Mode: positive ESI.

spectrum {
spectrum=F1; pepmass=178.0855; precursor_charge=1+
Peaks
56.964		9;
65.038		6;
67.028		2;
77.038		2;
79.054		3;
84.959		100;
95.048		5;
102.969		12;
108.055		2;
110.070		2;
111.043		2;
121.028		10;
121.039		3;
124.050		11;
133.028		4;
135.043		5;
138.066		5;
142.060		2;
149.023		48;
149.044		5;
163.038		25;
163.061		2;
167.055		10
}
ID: By mass alone: 149.044 C6H5N4O+, 138.066 C6H8N3O+, 124.050 C5H6N3O+, 65.038 C5H5+. No formula scored well. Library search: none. Retention 727 s.

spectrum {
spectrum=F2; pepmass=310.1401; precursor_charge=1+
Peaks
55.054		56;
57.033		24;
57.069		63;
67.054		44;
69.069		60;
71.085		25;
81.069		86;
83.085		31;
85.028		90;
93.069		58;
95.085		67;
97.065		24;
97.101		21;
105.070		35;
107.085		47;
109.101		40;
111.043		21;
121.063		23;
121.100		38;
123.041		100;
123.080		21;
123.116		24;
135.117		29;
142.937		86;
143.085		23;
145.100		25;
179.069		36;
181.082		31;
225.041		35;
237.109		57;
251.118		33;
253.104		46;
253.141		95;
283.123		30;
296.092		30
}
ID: Tentatively Feruperin, COc1cc(C=CC=CC(=O)N2CCCCC2)ccc1O or a related isomer (C17H21NO3, [M+Na]+). This ion alone may not settle the call. Retention 738 s.
Assigned peaks: m/z 181.082 C8H14NaO3+ (C9H7N lost); m/z 179.069 C10H11O3+ (C7H10NNa lost); m/z 145.100 C11H13+ (C6H8NNaO3 lost); m/z 143.085 C11H11+ (C6H10NNaO3 lost); m/z 135.117 C10H15+ (C7H6NNaO3 lost); m/z 123.116 C9H15+ (C8H6NNaO3 lost); m/z 123.080 C8H11O+ (C9H10NNaO2 lost); m/z 123.041 C5H8NaO2+ (C12H13NO lost); m/z 121.100 C9H13+ (C8H8NNaO3 lost); m/z 121.063 C8H9O+ (C9H12NNaO2 lost); m/z 111.043 C6H7O2+ (C11H14NNaO lost); m/z 109.101 C8H13+; m/z 107.085 C8H11+; m/z 105.070 C8H9+; m/z 97.101 C7H13+; m/z 97.065 C6H9O+; m/z 95.085 C7H11+; m/z 93.069 C7H9+; m/z 85.028 C4H5O2+; m/z 83.085 C6H11+; m/z 81.069 C6H9+; m/z 71.085 C5H11+; m/z 69.069 C5H9+; m/z 67.054 C5H7+; m/z 57.069 C4H9+; m/z 57.033 C3H5O+; m/z 55.054 C4H7+

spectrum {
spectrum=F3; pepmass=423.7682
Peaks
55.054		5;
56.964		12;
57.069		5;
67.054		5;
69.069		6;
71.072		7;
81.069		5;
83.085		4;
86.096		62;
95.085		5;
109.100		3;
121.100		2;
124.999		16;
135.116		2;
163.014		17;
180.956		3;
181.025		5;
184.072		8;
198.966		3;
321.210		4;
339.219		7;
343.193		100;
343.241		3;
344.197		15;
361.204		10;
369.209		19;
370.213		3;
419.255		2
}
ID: By mass alone: 86.096 C5H12N+, 81.069 C6H9+, 69.069 C5H9+, 67.054 C5H7+, 55.054 C4H7+. No formula scored well. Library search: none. Retention 832 s.

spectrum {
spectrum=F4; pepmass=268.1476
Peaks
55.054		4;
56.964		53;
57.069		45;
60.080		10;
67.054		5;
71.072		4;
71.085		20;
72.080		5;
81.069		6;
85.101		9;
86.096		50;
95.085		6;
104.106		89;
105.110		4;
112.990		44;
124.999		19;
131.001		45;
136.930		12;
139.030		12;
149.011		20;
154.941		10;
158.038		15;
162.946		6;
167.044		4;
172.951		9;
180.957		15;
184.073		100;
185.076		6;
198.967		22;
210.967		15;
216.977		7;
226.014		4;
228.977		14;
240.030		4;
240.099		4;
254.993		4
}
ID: By mass alone: 104.106 C5H14NO+, 95.085 C7H11+, 86.096 C5H12N+, 85.101 C6H13+, 81.069 C6H9+, 71.085 C5H11+, 60.080 C3H10N+, 57.069 C4H9+. No formula scored well. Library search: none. Retention 797 s.

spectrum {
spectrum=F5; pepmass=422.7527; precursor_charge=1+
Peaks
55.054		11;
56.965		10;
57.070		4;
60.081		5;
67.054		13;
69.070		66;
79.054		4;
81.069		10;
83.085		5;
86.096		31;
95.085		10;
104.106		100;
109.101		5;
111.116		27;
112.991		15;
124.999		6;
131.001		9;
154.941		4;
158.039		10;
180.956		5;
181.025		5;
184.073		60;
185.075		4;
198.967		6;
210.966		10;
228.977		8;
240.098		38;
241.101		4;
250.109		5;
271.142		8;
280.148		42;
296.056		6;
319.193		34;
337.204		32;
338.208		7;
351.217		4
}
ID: By mass alone: 111.116 C8H15+, 104.106 C5H14NO+, 95.085 C7H11+, 86.096 C5H12N+, 81.069 C6H9+, 69.070 C5H9+, 67.054 C5H7+, 55.054 C4H7+. No formula scored well. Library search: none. Retention 788 s.

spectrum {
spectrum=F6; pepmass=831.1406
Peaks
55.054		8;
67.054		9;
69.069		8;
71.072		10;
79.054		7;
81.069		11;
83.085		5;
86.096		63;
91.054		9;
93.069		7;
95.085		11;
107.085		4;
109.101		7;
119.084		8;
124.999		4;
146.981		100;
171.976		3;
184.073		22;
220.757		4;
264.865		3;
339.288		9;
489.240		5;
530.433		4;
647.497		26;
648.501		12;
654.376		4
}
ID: By mass alone: 119.084 C9H11+, 109.101 C8H13+, 95.085 C7H11+, 93.069 C7H9+, 91.054 C7H7+, 86.096 C5H12N+, 83.085 C6H11+, 81.069 C6H9+, 79.054 C6H7+, 69.069 C5H9+, 67.054 C5H7+, 55.054 C4H7+. No formula scored well. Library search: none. Retention 835 s.

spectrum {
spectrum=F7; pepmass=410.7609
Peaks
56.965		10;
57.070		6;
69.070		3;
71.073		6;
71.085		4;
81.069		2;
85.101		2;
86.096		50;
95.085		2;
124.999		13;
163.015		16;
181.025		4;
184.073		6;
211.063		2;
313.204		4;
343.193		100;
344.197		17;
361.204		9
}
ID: By mass alone: 86.096 C5H12N+, 57.070 C4H9+. No formula scored well. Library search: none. Retention 789 s.

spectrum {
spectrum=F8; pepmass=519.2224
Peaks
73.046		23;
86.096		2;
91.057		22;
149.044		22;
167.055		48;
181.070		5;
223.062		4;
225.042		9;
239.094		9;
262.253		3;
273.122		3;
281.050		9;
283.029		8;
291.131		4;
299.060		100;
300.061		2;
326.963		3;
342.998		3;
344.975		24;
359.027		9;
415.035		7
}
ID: Reads as siloxane background ion. Retention 732 s.

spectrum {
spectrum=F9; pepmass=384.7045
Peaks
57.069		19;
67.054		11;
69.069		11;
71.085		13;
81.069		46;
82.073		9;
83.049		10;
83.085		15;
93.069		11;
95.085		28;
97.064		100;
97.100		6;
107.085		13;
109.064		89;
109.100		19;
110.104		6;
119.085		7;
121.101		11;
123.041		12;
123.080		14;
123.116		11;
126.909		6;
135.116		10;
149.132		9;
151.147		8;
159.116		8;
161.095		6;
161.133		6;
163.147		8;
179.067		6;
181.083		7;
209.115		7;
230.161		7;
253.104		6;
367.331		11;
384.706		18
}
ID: By mass alone: 163.147 C12H19+, 159.116 C12H15+, 151.147 C11H19+, 135.116 C10H15+, 123.116 C9H15+, 123.080 C8H11O+, 119.085 C9H11+, 109.100 C8H13+, 109.064 C7H9O+, 107.085 C8H11+, 97.100 C7H13+, 97.064 C6H9O+, 95.085 C7H11+, 93.069 C7H9+, 83.085 C6H11+, 83.049 C5H7O+, 81.069 C6H9+, 71.085 C5H11+, 69.069 C5H9+, 67.054 C5H7+, 57.069 C4H9+. No formula scored well. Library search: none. Retention 730 s.

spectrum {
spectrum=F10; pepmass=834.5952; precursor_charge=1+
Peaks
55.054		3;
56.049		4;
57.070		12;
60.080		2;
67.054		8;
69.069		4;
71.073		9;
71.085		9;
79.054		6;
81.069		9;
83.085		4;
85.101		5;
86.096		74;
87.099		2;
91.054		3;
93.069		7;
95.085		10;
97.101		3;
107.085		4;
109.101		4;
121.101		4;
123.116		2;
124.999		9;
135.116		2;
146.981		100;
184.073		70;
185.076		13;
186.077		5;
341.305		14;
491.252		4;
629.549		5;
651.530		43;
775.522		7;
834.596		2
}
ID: C46H86NNaO8P+; most likely C46H86NO8P as [M+Na]+. No structure assigned. Likely class: Glycerophospholipids. Retention 763 s.
Assigned peaks: m/z 834.596 C46H86NNaO8P+ (precursor); m/z 651.530 C43H71O4+ (C3H15NNaO4P lost); m/z 341.305 C24H39N+•; m/z 146.981 C2H5NaO4P+; m/z 109.101 C8H13+; m/z 107.085 C8H11+; m/z 95.085 C7H11+; m/z 93.069 C7H9+; m/z 86.096 C5H12N+; m/z 85.101 C6H13+; m/z 81.069 C6H9+; m/z 79.054 C6H7+; m/z 71.085 C5H11+; m/z 67.054 C5H7+; m/z 57.070 C4H9+

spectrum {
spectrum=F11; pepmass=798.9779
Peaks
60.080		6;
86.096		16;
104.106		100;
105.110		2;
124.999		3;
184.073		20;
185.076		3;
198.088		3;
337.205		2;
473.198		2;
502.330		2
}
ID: By mass alone: 104.106 C5H14NO+, 86.096 C5H12N+, 60.080 C3H10N+. No formula scored well. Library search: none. Retention 787 s.

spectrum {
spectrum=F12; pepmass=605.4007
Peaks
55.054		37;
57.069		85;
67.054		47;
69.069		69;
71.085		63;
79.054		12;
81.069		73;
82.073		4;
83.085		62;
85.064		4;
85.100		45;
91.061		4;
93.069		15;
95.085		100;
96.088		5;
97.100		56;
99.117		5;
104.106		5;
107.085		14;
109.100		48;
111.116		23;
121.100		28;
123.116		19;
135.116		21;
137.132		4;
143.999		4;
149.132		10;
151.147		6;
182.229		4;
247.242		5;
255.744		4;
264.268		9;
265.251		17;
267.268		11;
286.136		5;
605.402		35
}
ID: Best ion formula, uncertain: C30H62KO9+. This ion alone may not settle the call. Retention 825 s.
Assigned peaks: m/z 605.402 C30H62KO9+ (precursor); m/z 265.251 C18H33O+; m/z 151.147 C11H19+; m/z 149.132 C11H17+; m/z 137.132 C10H17+; m/z 135.116 C10H15+; m/z 123.116 C9H15+; m/z 121.100 C9H13+; m/z 111.116 C8H15+; m/z 109.100 C8H13+; m/z 107.085 C8H11+; m/z 99.117 C7H15+; m/z 97.100 C7H13+; m/z 95.085 C7H11+; m/z 93.069 C7H9+; m/z 85.100 C6H13+; m/z 85.064 C5H9O+; m/z 83.085 C6H11+; m/z 81.069 C6H9+; m/z 79.054 C6H7+; m/z 71.085 C5H11+; m/z 69.069 C5H9+; m/z 67.054 C5H7+; m/z 57.069 C4H9+; m/z 55.054 C4H7+

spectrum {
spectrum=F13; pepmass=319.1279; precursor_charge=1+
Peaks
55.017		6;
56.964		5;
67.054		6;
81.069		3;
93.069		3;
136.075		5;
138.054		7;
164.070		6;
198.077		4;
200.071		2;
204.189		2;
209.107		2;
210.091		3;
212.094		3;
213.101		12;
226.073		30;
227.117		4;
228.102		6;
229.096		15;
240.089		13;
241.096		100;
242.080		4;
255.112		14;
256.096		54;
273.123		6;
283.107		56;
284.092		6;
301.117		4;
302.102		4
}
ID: C16H19N2O5+; most likely C16H18N2O5 as [M+H]+. No structure assigned. Retention 715 s.
Assigned peaks: m/z 283.107 C16H15N2O3+ (2 H2O lost); m/z 241.096 C14H13N2O2+ (C2H6O3 lost); m/z 229.096 C13H13N2O2+ (C3H6O3 lost); m/z 227.117 C14H15N2O+ (C2H4O4 lost); m/z 226.073 C13H10N2O2+•; m/z 213.101 C13H13N2O+ (C3H6O4 lost); m/z 164.070 C9H10NO2+ (C7H9NO3 lost); m/z 138.054 C7H8NO2+ (C9H11NO3 lost); m/z 136.075 C8H10NO+ (C8H9NO4 lost); m/z 67.054 C5H7+; m/z 55.017 C3H3O+
Ranked candidates for C16H18N2O5 [M+H]+: C=CC1=C(C)C(O)(C=C2NC(=O)C(CCC(=O)O)=C2C)NC1=O, p=9%; C=CC1=C(C)C(=O)NC1(O)C=C1NC(=O)C(CCC(=O)O)=C1C, p=8%; C=CC1=C(C)C(=O)NC1=CC1(O)NC(=O)C(CCC(=O)O)=C1C, p=5%; not listed, p=78%

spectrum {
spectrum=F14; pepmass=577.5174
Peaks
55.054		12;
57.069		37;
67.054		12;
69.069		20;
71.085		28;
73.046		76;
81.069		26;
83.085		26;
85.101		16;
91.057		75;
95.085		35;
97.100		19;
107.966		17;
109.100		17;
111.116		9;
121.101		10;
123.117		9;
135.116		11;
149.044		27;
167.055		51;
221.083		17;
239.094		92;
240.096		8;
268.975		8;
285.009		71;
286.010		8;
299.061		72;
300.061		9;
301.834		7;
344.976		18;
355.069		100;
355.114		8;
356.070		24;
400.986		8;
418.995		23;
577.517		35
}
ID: Reads as siloxane background ion. Retention 713 s.

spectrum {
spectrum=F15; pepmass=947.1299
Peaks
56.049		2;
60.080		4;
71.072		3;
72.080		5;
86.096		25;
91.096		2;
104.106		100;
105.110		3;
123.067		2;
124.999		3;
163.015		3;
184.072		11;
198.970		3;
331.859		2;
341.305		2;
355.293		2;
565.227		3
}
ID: By mass alone: 104.106 C5H14NO+, 86.096 C5H12N+. No formula scored well. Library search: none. Retention 825 s.

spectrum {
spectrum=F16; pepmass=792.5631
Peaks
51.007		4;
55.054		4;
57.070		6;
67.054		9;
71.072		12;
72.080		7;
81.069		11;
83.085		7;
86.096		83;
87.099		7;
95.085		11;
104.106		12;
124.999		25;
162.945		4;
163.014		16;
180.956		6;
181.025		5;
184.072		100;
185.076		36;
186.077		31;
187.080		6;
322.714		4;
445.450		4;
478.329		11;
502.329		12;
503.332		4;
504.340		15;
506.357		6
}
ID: A weak lead: PC 34:2;O2, C42H80NO10P, [M+H]+. The selected precursor is its M+2 isotope peak. Retention 805 s.

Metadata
Organism or sample type: Homo sapiens
Acquired on: Orbitrap Fusion Lumos
Extract: cold ethanol protein precipitation
Material: plasma (NIST RM 8231 suite)
Group: suite 1 material C
Method: C18 HSS T3, positive mode
Project: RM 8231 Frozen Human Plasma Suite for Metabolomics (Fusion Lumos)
